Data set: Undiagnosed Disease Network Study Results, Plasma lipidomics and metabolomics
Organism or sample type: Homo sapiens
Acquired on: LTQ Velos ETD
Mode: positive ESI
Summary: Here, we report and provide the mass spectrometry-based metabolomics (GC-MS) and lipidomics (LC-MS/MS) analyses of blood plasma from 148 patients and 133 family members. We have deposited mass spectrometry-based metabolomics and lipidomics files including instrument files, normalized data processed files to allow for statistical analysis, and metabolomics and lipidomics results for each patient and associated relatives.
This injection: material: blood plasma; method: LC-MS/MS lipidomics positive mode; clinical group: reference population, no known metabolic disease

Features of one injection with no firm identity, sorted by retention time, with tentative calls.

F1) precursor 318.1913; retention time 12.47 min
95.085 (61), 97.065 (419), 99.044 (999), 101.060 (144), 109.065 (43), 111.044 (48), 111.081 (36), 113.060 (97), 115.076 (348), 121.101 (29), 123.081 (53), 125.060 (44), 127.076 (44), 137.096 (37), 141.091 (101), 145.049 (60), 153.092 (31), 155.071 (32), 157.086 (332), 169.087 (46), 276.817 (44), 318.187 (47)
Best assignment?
Ion C15H28NO6+, likely [M+NH4]+ of C15H24O6; structure open.
Ranked candidates for C15H24O6 [M+NH4]+: CC=COC1C(C2COC(C)(C)O2)OC2OC(C)(C)OC21 11%; something else 89%
Assigned peaks: 169.087 C9H13O3+; 157.086 C8H13O3+; 145.049 C6H9O4+; 141.091 C8H13O2+; 127.076 C7H11O2+; 125.060 C7H9O2+; 123.081 C8H11O+; 115.076 C6H11O2+; 113.060 C6H9O2+; 111.044 C6H7O2+; 109.065 C7H9O+; 101.060 C5H9O2+; 99.044 C5H7O2+; 97.065 C6H9O+; 95.085 C7H11+

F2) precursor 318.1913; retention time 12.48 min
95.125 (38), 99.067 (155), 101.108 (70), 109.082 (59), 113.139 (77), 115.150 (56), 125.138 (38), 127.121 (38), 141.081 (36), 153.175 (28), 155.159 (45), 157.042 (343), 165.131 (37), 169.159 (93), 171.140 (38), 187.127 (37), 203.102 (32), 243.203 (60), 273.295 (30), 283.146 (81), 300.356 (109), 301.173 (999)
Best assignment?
Ion formula probably C15H28NO6+. This scan alone may not settle the call. Much of the strong signal is not assigned to this ion.

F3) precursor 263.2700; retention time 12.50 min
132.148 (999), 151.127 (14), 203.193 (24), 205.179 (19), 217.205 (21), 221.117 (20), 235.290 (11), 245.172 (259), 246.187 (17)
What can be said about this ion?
Ion formula probably C14H35N2O2+. This scan alone may not settle the call. Much of the strong signal is not assigned to this ion.

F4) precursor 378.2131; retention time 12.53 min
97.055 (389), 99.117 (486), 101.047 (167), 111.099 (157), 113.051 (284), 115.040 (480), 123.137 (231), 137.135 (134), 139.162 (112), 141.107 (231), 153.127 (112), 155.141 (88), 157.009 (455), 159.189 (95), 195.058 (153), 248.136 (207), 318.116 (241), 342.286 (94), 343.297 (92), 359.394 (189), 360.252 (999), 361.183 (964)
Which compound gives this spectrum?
Ion formula probably C17H32NO8+. This scan alone may not settle the call.

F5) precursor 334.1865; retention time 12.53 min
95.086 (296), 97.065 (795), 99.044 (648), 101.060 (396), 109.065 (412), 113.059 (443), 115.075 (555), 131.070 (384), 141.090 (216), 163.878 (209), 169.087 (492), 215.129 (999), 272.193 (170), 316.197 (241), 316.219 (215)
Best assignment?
Ion C15H28NO7+, likely [M+NH4]+ of C15H24O7; structure open. This scan alone may not settle the call.
Assigned peaks: 215.129 C11H19O4+; 169.087 C9H13O3+; 131.070 C6H11O3+; 115.075 C6H11O2+; 113.059 C6H9O2+; 109.065 C7H9O+; 101.060 C5H9O2+; 99.044 C5H7O2+; 97.065 C6H9O+; 95.086 C7H11+

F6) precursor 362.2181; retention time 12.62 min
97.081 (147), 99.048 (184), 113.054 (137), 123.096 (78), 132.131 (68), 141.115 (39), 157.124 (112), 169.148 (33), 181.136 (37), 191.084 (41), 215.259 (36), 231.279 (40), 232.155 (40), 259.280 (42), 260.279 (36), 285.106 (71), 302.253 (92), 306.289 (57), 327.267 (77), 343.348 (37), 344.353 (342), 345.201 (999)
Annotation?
Ion formula probably C17H32NO7+. This scan alone may not settle the call.

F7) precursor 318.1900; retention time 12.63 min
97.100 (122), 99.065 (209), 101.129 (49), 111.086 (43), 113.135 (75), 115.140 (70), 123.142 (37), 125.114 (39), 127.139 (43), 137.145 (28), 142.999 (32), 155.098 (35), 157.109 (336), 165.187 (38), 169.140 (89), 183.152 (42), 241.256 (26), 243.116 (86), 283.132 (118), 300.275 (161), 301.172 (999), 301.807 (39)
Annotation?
Ion formula probably C15H28NO6+. This scan alone may not settle the call. Much of the strong signal is not assigned to this ion.

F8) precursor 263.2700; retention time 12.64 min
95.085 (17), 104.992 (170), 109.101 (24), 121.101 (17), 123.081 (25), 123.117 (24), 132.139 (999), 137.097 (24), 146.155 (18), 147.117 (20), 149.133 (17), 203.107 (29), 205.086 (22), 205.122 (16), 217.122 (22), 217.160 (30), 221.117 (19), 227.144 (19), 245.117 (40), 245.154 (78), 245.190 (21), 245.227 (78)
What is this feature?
Ion formula probably C14H35N2O2+.
Assigned peaks: 132.139 C7H18NO+

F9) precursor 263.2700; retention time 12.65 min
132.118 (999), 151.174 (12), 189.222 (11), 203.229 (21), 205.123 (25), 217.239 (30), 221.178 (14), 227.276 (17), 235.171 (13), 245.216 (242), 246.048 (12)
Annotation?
Ion formula probably C14H35N2O2+. This scan alone may not settle the call. Much of the strong signal is not assigned to this ion.

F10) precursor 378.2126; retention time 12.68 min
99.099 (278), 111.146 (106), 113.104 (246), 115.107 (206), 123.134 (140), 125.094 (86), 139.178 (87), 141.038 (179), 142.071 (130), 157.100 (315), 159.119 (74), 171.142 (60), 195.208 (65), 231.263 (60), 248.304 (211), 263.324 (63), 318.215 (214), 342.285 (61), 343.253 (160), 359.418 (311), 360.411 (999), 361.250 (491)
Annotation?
Ion formula probably C17H32NO8+. This scan alone may not settle the call.

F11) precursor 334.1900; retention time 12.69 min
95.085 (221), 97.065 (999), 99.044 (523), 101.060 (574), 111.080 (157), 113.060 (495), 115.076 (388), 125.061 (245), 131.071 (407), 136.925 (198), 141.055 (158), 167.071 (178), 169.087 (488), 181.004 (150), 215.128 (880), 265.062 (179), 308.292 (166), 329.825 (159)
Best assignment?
Fragments with one fitting formula: 141.055 C7H9O3+, 131.071 C6H11O3+, 95.085 C7H11+.

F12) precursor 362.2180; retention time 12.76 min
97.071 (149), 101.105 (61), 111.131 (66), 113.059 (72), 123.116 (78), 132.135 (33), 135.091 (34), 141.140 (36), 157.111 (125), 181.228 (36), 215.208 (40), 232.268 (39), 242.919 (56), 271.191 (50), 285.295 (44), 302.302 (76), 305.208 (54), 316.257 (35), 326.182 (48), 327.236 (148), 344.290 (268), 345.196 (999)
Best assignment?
Composition C17H32NO7+; not identified further. This scan alone may not settle the call.

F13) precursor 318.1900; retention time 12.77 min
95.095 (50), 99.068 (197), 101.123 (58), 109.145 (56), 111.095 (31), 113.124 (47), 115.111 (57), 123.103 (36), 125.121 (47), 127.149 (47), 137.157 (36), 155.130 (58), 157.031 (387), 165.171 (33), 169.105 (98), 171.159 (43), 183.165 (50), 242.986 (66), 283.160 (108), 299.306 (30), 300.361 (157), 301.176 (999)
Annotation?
Composition C15H28NO6+; not identified further. This scan alone may not settle the call. Much of the strong signal is not assigned to this ion.

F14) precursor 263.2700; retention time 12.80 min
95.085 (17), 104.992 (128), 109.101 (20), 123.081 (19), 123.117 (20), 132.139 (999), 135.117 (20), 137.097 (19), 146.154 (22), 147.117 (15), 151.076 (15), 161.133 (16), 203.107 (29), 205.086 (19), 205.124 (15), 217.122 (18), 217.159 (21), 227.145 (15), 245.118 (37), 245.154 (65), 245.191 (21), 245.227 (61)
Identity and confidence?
Ion formula probably C14H35N2O2+.
Assigned peaks: 132.139 C7H18NO+

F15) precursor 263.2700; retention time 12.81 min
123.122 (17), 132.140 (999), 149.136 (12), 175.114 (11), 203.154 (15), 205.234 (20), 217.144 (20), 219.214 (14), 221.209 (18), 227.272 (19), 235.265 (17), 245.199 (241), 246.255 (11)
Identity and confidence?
Ion formula probably C14H35N2O2+. This scan alone may not settle the call. Much of the strong signal is not assigned to this ion.
